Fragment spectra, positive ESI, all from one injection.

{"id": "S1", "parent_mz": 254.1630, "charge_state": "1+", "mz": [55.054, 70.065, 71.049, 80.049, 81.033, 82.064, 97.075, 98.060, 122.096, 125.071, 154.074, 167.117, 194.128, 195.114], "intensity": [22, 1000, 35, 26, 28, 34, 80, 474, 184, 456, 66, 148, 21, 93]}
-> [M+H]+ of C11H19N5O2; a weak lead is Verpacamide A, NC(N)=NCCCC1NC(=O)C2CCCN2C1=O or something close to it. Likely class: Carboxylic acids and derivatives. Observed at 1429 s.
Chance of each structure for C11H19N5O2 [M+H]+: Verpacamide A, NC(N)=NCCCC1NC(=O)C2CCCN2C1=O: 68%; not listed: 32%
Assigned peaks: 125.071: C6H9N2O+; 122.096: C8H12N+; 98.060: C5H8NO+; 70.065: C4H8N+

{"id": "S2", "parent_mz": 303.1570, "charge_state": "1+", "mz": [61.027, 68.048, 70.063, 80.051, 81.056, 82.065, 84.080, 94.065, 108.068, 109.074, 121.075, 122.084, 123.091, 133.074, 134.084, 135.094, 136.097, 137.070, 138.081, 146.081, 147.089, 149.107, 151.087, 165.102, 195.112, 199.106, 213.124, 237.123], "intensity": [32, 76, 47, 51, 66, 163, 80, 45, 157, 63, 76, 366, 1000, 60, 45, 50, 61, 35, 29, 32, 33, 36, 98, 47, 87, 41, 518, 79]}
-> Tentative composition C13H23N2O6+. Observed at 1447 s.
Chance of each structure for C13H22N2O6 [M+H]+: CC(c1cnc(CC(O)C(O)CO)cn1)C(O)C(O)CO: 21%; CC(C(O)CO)C(O)c1cnc(CC(O)C(O)CO)cn1: 7%; CC(Cc1cnc(C(O)C(O)C(O)CO)cn1)C(O)CO: 6%; not listed: 66%
Assigned peaks: 237.123: C12H17N2O3+ loss of CH6O3; 213.124: C10H17N2O3+ loss of C3H6O3; 195.112: C10H15N2O2+; 165.102: C9H13N2O+; 151.087: C8H11N2O+; 136.097: C5H14NO3+; 123.091: C7H11N2+; 122.084: C7H10N2+•; 121.075: C7H9N2+; 108.068: C6H8N2+•; 94.065: C6H8N+; 84.080: C5H10N+; 82.065: C5H8N+

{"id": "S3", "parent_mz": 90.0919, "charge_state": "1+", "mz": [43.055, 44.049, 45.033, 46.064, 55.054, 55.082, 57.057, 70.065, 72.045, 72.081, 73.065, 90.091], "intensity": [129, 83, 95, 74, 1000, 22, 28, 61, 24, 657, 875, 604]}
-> Tentatively Dimethylethanolamine, CN(C)CCO (C4H11NO, [M+H]+). Observed at 1449 s.
Chance of each structure for C4H11NO [M+H]+: Dimethylethanolamine, CN(C)CCO: 54%; 3-aminobutan-2-ol, CC(N)C(C)O: 15%; not listed: 31%
Assigned peaks: 90.091: C4H12NO+ (precursor); 73.065: C4H9O+ loss of NH3; 72.081: C4H10N+ loss of H2O; 55.054: C4H7+ loss of H2O + NH3; 46.064: C2H8N+ loss of C2H4O; 45.033: C2H5O+ loss of C2H7N; 44.049: C2H6N+ loss of C2H6O; 43.055: C3H7+ loss of CH5NO

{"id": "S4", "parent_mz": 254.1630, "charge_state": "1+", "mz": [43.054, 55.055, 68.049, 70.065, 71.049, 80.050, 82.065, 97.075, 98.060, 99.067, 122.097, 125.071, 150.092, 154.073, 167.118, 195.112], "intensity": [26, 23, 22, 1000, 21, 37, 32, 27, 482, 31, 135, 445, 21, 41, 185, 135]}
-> [M+H]+ of C11H19N5O2; a weak lead is Verpacamide A, NC(N)=NCCCC1NC(=O)C2CCCN2C1=O or something close to it. Likely class: Carboxylic acids and derivatives. Observed at 1456 s.
Chance of each structure for C11H19N5O2 [M+H]+: Verpacamide A, NC(N)=NCCCC1NC(=O)C2CCCN2C1=O: 69%; not listed: 31%
Assigned peaks: 195.112: C10H15N2O2+ loss of CH5N3; 167.118: C9H15N2O+ loss of C2H5N3O; 125.071: C6H9N2O+; 122.097: C8H12N+; 98.060: C5H8NO+; 70.065: C4H8N+

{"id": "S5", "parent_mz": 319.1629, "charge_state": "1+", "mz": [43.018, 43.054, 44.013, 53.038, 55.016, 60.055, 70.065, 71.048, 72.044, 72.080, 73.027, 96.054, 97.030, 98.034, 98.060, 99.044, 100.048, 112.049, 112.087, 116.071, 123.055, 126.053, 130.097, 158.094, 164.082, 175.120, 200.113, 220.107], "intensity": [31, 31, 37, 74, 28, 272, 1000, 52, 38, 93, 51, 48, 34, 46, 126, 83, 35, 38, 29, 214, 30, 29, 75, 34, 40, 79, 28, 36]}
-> C12H23N4O6+; most likely C12H22N4O6 as [M+H]+. No structure assigned. Likely class: Carboxylic acids and derivatives. This scan alone may not settle the call. Observed at 1460 s.
Chance of each structure for C12H22N4O6 [M+H]+: Imidazolone A, NC(CCCN=C1NC(=O)C(CC(O)C(O)CO)N1)C(=O)O: 29%; NC1=NC(CC(O)C(O)CO)C(=O)N1CCCC(N)C(=O)O: 9%; N=C1NC(=O)C(CC(O)C(O)CO)N1CCCC(N)C(=O)O: 6%; CC1(O)NC(=NCCCC(N)C(=O)O)NC(C)(C(=O)O)C1O: 3%; not listed: 53%
Assigned peaks: 164.082: C8H10N3O+; 130.097: C5H12N3O+; 116.071: C5H10NO2+; 99.044: C5H7O2+; 98.060: C5H8NO+; 73.027: C3H5O2+; 72.080: C4H10N+; 70.065: C4H8N+; 53.038: C4H5+

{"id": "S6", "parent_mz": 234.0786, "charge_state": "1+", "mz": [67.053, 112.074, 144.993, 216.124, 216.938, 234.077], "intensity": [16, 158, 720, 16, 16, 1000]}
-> C7H17NNaO4S+; most likely C7H17NO4S as [M+Na]+. No structure assigned. Likely class: Organic sulfonic acids and derivatives. Observed at 1463 s.
Chance of each structure for C7H17NO4S [M+Na]+: C[N+](C)(CCO)CCCS(=O)(=O)[O-]: 50%; not listed: 50%
Assigned peaks: 234.077: C7H17NNaO4S+ (precursor); 144.993: C3H6NaO3S+ loss of C4H11NO; 112.074: C4H11NNaO+

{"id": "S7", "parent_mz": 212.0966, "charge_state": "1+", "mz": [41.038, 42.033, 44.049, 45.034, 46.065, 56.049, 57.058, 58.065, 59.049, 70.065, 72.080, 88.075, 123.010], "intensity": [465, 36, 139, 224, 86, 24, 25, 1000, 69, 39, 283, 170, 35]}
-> [M]+ of C7H18NO4S, probably C[N+](C)(CCO)CCCS(=O)(=O)[O-]. Likely class: Organic sulfonic acids and derivatives. Observed at 1466 s.
Chance of each structure for C7H17NO4S [M]+: C[N+](C)(CCO)CCCS(=O)(=O)[O-]: 81%; not listed: 19%
Assigned peaks: 88.075: C4H10NO+; 72.080: C4H10N+; 59.049: C3H7O+; 58.065: C3H8N+ dimethyliminium; 46.065: C2H8N+; 45.034: C2H5O+; 44.049: C2H6N+; 41.038: C3H5+

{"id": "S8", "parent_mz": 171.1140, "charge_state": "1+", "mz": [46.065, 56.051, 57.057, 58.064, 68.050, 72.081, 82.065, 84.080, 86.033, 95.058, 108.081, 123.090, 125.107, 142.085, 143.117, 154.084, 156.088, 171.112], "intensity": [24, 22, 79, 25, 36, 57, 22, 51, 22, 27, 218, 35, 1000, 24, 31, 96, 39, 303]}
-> C8H15N2O2+; most likely C8H14N2O2 as [M+H]+. No structure assigned. Likely class: Carboxylic acids and derivatives. Observed at 1467 s.
Assigned peaks: 171.112: C8H15N2O2+ (precursor); 125.107: C7H13N2+ loss of CH2O2; 108.081: C7H10N+ loss of CH5NO2; 72.081: C4H10N+ loss of C4H5NO2

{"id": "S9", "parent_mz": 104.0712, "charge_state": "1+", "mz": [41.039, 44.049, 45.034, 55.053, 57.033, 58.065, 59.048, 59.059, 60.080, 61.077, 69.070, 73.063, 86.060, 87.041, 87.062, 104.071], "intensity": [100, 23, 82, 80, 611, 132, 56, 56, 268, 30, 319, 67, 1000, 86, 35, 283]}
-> [M+H]+ of C4H9NO2, probably 3-aminoisobutanoic acid, CC(CN)C(=O)O. Observed at 1469 s.
Chance of each structure for C4H9NO2 [M+H]+: 3-aminoisobutanoic acid, CC(CN)C(=O)O: 84%; not listed: 16%
Assigned peaks: 104.071: C4H10NO2+ (precursor); 86.060: C4H8NO+ loss of H2O; 60.080: C3H10N+ loss of CO2; 58.065: C3H8N+ loss of CH2O2; 57.033: C3H5O+ loss of CH5NO; 45.034: C2H5O+ loss of C2H5NO; 41.039: C3H5+ loss of CH5NO2

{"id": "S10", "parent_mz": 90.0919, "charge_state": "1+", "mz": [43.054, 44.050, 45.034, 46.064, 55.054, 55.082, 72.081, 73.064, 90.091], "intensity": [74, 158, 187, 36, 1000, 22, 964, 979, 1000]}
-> Tentatively Dimethylethanolamine, CN(C)CCO (C4H11NO, [M+H]+). Observed at 1476 s.
Chance of each structure for C4H11NO [M+H]+: Dimethylethanolamine, CN(C)CCO: 54%; 3-aminobutan-2-ol, CC(N)C(C)O: 15%; not listed: 31%
Assigned peaks: 90.091: C4H12NO+ (precursor); 73.064: C4H9O+ loss of NH3; 72.081: C4H10N+ loss of H2O; 55.054: C4H7+ loss of H2O + NH3; 45.034: C2H5O+ loss of C2H7N; 44.050: C2H6N+ loss of C2H6O; 43.054: C3H7+ loss of CH5NO

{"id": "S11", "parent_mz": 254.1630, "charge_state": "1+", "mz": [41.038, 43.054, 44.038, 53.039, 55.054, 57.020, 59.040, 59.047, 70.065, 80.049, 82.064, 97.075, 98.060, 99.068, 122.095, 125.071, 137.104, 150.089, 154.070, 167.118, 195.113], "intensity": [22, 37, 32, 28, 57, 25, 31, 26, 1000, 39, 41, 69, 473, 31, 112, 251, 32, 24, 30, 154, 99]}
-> [M+H]+ of C11H19N5O2; a weak lead is Verpacamide A, NC(N)=NCCCC1NC(=O)C2CCCN2C1=O or something close to it. Likely class: Carboxylic acids and derivatives. Observed at 1489 s.
Chance of each structure for C11H19N5O2 [M+H]+: Verpacamide A, NC(N)=NCCCC1NC(=O)C2CCCN2C1=O: 68%; not listed: 32%
Assigned peaks: 195.113: C10H15N2O2+ loss of CH5N3; 167.118: C9H15N2O+ loss of C2H5N3O; 125.071: C6H9N2O+; 122.095: C8H12N+; 98.060: C5H8NO+; 70.065: C4H8N+; 55.054: C4H7+

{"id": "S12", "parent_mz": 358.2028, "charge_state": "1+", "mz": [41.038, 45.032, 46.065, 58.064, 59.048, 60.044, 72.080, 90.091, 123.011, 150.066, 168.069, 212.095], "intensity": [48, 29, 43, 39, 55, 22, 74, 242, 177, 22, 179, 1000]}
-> Fragments with one fitting formula: 90.091 C4H12NO+, 72.080 C4H10N+. Observed at 1501 s.

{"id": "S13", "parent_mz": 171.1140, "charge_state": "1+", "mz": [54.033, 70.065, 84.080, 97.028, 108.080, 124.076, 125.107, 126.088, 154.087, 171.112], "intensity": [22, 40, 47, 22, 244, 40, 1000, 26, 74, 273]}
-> C8H15N2O2+; most likely C8H14N2O2 as [M+H]+. No structure assigned. Observed at 1504 s.
Assigned peaks: 171.112: C8H15N2O2+ (precursor); 154.087: C8H12NO2+ loss of NH3; 125.107: C7H13N2+ loss of CH2O2; 108.080: C7H10N+ loss of CH5NO2; 84.080: C5H10N+ loss of C3H5NO2; 70.065: C4H8N+

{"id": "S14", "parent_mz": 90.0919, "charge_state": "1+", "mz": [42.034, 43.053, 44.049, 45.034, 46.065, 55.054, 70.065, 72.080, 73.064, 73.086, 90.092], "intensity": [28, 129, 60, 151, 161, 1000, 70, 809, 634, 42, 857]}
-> Tentatively Dimethylethanolamine, CN(C)CCO (C4H11NO, [M+H]+). Observed at 1506 s.
Chance of each structure for C4H11NO [M+H]+: Dimethylethanolamine, CN(C)CCO: 55%; 3-aminobutan-2-ol, CC(N)C(C)O: 15%; not listed: 30%
Assigned peaks: 90.092: C4H12NO+ (precursor); 73.064: C4H9O+ loss of NH3; 72.080: C4H10N+ loss of H2O; 55.054: C4H7+ loss of H2O + NH3; 46.065: C2H8N+ loss of C2H4O; 45.034: C2H5O+ loss of C2H7N; 44.049: C2H6N+ loss of C2H6O; 43.053: C3H7+ loss of CH5NO

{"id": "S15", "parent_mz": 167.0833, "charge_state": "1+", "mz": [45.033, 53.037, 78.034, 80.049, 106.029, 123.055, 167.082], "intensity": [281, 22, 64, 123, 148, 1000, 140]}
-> C8H11N2O2+; most likely C8H10N2O2 as [M+H]+. No structure assigned. Observed at 1519 s.
Assigned peaks: 167.082: C8H11N2O2+ (precursor); 123.055: C6H7N2O+ loss of C2H4O; 106.029: C6H4NO+ loss of C2H7NO; 80.049: C5H6N+ loss of C3H5NO2; 78.034: C5H4N+ loss of C3H7NO2; 45.033: C2H5O+

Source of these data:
Organism: Mus musculus
Instrument: Agilent 6545 series quadrupole
Mouse group: C
Time: day 14
Material: feces
Strain: C57BL/6
Study: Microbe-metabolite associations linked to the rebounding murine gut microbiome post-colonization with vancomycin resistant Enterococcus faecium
